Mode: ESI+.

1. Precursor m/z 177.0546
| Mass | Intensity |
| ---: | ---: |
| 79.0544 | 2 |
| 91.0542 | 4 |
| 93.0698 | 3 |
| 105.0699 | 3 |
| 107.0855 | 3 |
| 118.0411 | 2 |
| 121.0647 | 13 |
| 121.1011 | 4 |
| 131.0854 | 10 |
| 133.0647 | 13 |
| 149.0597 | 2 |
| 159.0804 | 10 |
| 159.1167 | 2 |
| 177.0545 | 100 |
Likely formula C10H8O3 ([M+H]+, ion C10H9O3+). tR 227 s.
Structure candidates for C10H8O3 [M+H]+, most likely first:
herniarin, COc1ccc2ccc(=O)oc2c1 6%
6-methoxycoumarin, COc1ccc2oc(=O)ccc2c1 5%
other 89%
Annotated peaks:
79.0544 C6H7+ (loss of C4H2O3)
91.0542 C7H7+ (loss of C3H2O3)
93.0698 C7H9+ (loss of C3O3)
105.0699 C8H9+ (loss of C2O3)
118.0411 C8H6O+•
121.0647 C8H9O+ (loss of C2O2)
133.0647 C9H9O+ (loss of CO2)
149.0597 C9H9O2+ (loss of CO)
177.0545 C10H9O3+ (precursor)

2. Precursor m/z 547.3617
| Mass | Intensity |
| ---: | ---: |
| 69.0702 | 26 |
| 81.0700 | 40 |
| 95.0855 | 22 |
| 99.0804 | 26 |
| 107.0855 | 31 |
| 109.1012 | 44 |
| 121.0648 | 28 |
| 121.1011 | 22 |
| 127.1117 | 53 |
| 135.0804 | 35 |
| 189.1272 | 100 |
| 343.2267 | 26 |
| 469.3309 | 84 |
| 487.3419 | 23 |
Ion formula probably C32H51O7+. tR 241 s.
Annotated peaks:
69.0702 C5H9+
81.0700 C6H9+
95.0855 C7H11+
99.0804 C6H11O+
107.0855 C8H11+
109.1012 C8H13+
121.0648 C8H9O+
127.1117 C8H15O+
135.0804 C9H11O+
189.1272 C13H17O+
343.2267 C22H31O3+
469.3309 C30H45O4+ (loss of C2H6O3)
487.3419 C30H47O5+ (loss of C2H4O2)

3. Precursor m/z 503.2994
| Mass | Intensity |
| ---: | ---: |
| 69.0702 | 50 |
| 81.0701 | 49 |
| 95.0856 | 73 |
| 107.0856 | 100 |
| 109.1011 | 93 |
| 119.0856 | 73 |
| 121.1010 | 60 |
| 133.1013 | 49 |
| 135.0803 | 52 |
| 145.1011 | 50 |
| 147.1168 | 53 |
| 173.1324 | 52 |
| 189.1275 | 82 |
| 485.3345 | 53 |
Likely formula C27H44O7 ([M+Na]+, ion C27H44NaO7+). tR 225 s.
Annotated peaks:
69.0702 C5H9+
81.0701 C6H9+
95.0856 C7H11+
107.0856 C8H11+
109.1011 C8H13+
119.0856 C9H11+
135.0803 C9H11O+
173.1324 C13H17+
189.1275 C13H17O+

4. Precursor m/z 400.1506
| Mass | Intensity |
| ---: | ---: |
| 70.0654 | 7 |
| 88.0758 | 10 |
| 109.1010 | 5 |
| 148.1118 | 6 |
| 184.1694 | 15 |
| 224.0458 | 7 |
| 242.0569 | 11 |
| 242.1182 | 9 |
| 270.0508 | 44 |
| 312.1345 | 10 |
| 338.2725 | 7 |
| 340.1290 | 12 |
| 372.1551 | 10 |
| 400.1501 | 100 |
Precursor loses CO to 372.1551, C2H4O2 to 340.1290. Tentative formulas, best first: C20H22N3O6+, score 0.83. If right, neutral C20H21N3O6, [M+H]+. If C20H22N3O6+: fragment formulas: 372.1551 C19H22N3O5+, 340.1290 C18H18N3O4+, 312.1345 C17H18N3O3+, 270.0508 C13H8N3O4+, 242.1182 C15H16NO2+, 242.0569 C12H8N3O3+, 148.1118 C10H14N+, 109.1010 C8H13+, 88.0758 C4H10NO+, 70.0654 C4H8N+. tR 219 s.

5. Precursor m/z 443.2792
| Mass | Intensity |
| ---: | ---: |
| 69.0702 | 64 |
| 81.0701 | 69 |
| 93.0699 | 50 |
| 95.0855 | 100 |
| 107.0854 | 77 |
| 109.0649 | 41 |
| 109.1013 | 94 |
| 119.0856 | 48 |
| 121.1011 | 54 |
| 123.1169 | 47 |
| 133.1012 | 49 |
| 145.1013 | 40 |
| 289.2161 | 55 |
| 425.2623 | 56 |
Ion formula probably C27H39O5+. This scan alone may not settle the call. tR 227 s.
Annotated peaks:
69.0702 C5H9+
81.0701 C6H9+
93.0699 C7H9+
95.0855 C7H11+
107.0854 C8H11+
109.0649 C7H9O+
109.1013 C8H13+
119.0856 C9H11+
289.2161 C19H29O2+ (loss of C8H10O3)

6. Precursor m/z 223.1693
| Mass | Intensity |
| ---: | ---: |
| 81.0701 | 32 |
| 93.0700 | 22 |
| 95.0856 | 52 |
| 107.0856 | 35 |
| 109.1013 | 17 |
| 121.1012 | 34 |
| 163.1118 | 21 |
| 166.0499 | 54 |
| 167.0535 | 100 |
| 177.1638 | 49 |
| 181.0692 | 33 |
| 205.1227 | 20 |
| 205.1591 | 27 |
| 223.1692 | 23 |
Likely formula C14H22O2 ([M+H]+, ion C14H23O2+). tR 225 s.
Structure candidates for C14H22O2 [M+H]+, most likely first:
14-methyl-1-oxacyclotetradeca-3,5-dien-2-one, CC1CCCCCCCC=CC=CC(=O)O1 9%
2-methyl-4-non-8-enyl-2H-furan-5-one, C=CCCCCCCCC1=CC(C)OC1=O 7%
other 84%
Annotated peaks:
81.0701 C6H9+ (loss of C8H14O2)
93.0700 C7H9+ (loss of C7H14O2)
95.0856 C7H11+ (loss of C7H12O2)
107.0856 C8H11+ (loss of C6H12O2)
109.1013 C8H13+ (loss of C6H10O2)
163.1118 C11H15O+ (loss of C3H8O)
177.1638 C13H21+ (loss of CH2O2)
205.1591 C14H21O+ (loss of H2O)
223.1692 C14H23O2+ (precursor)

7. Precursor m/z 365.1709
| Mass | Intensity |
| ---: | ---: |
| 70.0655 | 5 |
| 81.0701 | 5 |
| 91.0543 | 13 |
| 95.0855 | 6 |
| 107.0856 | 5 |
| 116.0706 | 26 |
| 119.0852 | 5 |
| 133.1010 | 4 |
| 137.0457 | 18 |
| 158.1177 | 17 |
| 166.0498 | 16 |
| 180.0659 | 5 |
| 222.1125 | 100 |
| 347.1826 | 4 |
Ion formula probably C18H25N2O6+. Likely class: Carboxylic acids and derivatives. tR 223 s.
Structure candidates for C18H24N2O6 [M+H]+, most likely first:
CC(NC(CCc1ccc(O)cc1)C(=O)O)C(=O)N1CCCC1C(=O)O 9%
CCOC(=O)NC(Cc1ccc(OC)cc1)C(=O)N1CCCC1C(=O)O 3%
other 88%
Annotated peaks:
70.0655 C4H8N+
81.0701 C6H9+
91.0543 C7H7+
95.0855 C7H11+
107.0856 C8H11+
116.0706 C5H10NO2+
119.0852 C9H11+
158.1177 C8H16NO2+
166.0498 C8H8NO3+ (loss of C10H17NO3)
180.0659 C9H10NO3+ (loss of C9H15NO3)
222.1125 C12H16NO3+ (loss of C6H9NO3)

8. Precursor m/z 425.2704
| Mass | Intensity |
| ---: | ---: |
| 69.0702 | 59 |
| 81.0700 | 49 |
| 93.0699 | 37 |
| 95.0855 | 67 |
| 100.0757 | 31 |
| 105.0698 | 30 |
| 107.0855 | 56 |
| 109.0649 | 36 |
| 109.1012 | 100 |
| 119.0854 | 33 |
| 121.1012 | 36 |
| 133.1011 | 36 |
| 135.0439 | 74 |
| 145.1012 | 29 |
Fragments with one fitting formula: 119.0854 C9H11+, 109.1012 C8H13+, 109.0649 C7H9O+, 107.0855 C8H11+, 105.0698 C8H9+, 100.0757 C5H10NO+, 95.0855 C7H11+, 93.0699 C7H9+, 81.0700 C6H9+, 69.0702 C5H9+. tR 227 s.

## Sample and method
Source given for the study: environmental samples
MS platform: Q Exactive
Method: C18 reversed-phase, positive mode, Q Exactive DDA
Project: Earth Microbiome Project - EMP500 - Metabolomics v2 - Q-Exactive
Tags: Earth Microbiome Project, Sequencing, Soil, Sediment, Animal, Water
